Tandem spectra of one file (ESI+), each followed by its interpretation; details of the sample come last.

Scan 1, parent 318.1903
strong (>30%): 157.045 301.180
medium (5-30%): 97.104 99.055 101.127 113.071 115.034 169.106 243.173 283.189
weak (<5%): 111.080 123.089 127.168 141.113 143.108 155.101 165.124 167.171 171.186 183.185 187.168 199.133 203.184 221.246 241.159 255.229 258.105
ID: Composition C15H28NO6+; not identified further. This scan alone may not settle the call. Some main peaks are unassigned, so the spectrum may be mixed. Retention time: 7.1 min.

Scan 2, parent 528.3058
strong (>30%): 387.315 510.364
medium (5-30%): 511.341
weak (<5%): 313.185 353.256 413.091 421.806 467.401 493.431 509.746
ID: Composition C27H47NO7P+; not identified further. This scan alone may not settle the call. Some main peaks are unassigned, so the spectrum may be mixed. Retention time: 7.2 min.

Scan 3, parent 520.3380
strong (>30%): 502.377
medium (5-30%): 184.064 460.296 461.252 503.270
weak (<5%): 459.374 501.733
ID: Best ion formula, uncertain: C26H51NO7P+. This scan alone may not settle the call. Retention time: 7.2 min.

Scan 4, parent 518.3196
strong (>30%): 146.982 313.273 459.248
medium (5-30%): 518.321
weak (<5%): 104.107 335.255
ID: A weak lead: LPC 16:0, C24H50NO7P, [M+Na]+. Retention time: 7.3 min.
Peak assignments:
146.982: C2H5NaO4P+
313.273: C19H37O3+
459.248: C21H41NaO7P+
518.321: precursor

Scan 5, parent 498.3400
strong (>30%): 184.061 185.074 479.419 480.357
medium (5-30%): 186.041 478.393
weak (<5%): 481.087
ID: Best ion formula, uncertain: C27H48NO7+. This scan alone may not settle the call. Some main peaks are unassigned, so the spectrum may be mixed. Retention time: 7.3 min.

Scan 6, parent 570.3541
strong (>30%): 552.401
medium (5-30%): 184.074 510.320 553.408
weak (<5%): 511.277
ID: Best ion formula, uncertain: C30H53NO7P+. Some main peaks are unassigned, so the spectrum may be mixed. Retention time: 7.3 min.

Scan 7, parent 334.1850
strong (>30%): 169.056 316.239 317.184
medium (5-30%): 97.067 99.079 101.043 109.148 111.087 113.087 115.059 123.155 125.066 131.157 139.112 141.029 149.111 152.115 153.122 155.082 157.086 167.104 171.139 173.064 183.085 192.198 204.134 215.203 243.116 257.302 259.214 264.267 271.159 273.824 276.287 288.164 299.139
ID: Composition C15H28NO7+; not identified further. This scan alone may not settle the call. Retention time: 7.4 min.

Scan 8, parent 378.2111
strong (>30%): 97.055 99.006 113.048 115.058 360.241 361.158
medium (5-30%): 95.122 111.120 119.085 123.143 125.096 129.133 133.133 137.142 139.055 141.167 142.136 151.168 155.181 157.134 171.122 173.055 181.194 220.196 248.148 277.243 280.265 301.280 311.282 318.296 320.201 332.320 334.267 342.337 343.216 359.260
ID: By mass alone: 173.055 C6H9N2O4+, 157.134 C8H17N2O+, 133.133 C6H17N2O+, 125.096 C8H13O+, 119.085 C9H11+. Retention time: 7.4 min.

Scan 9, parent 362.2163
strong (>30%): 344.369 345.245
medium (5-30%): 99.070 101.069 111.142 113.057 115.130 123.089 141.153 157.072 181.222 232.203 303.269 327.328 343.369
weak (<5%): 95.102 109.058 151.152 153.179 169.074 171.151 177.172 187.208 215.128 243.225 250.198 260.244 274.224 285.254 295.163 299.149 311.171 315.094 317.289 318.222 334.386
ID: Composition C17H32NO7+; not identified further. This scan alone may not settle the call. Retention time: 7.4 min.

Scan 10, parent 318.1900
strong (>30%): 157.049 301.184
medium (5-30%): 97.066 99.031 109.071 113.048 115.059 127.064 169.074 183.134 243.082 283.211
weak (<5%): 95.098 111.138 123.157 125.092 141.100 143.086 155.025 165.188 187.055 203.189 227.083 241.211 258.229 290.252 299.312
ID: Composition C15H28NO6+; not identified further. This scan alone may not settle the call. Retention time: 7.5 min.

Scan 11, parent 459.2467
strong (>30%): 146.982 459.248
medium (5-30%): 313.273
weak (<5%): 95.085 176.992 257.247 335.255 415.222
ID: [M+Na]+ of C21H41O7P; a weak lead is C=COP(=O)(O)OCC(O)COC(=O)CCCCCCCCCCCCCCC or something close to it. Class: Glycerophospholipids. Retention time: 7.6 min.
Structure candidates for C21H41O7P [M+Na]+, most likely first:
C=COP(=O)(O)OCC(O)COC(=O)CCCCCCCCCCCCCCC 0.25
CCCCCCCCCCCCCCCC(=O)OCC(O)COP1(=O)OCCO1 (in silico) 0.10
not listed 0.65
Peak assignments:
146.982: C2H5NaO4P+
313.273: C19H37O3+
415.222: C19H37NaO6P+
459.248: precursor

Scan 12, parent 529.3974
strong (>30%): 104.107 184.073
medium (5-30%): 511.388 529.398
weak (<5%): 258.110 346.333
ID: Ranked ion formulas (unconfirmed): C32H53N2O4+ (score 0.83, explains 89%). The first would be C32H52N2O4 as [M+H]+. Assuming C32H53N2O4+: fragments: 511.388 C32H51N2O3+, 104.107 C5H14NO+. Neutral losses: H2O to 511.388. Retention time: 7.7 min.

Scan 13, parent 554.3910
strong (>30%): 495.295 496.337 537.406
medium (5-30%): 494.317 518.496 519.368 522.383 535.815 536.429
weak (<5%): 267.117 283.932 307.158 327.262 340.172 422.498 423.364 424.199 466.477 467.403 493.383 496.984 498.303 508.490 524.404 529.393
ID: Best ion formula, uncertain: C26H57N3O7P+. This scan alone may not settle the call. Retention time: 7.7 min.

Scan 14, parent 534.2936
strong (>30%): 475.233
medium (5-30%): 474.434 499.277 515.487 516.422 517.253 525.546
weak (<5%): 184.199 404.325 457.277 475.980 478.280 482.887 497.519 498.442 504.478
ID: Composition C24H50KNO7P+; not identified further. This scan alone may not settle the call. Some main peaks are unassigned, so the spectrum may be mixed. Retention time: 7.7 min.

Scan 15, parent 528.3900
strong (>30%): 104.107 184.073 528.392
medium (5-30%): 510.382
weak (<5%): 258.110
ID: Neutral losses: H2O to 510.382. By mass alone: 104.107 C5H14NO+. Possible markers: 104.107 (choline). Retention time: 7.8 min.

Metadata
Mass spectrometer: LTQ Velos ETD
Run type: pooled QC
Method: LC-MS/MS lipidomics positive mode
Dataset: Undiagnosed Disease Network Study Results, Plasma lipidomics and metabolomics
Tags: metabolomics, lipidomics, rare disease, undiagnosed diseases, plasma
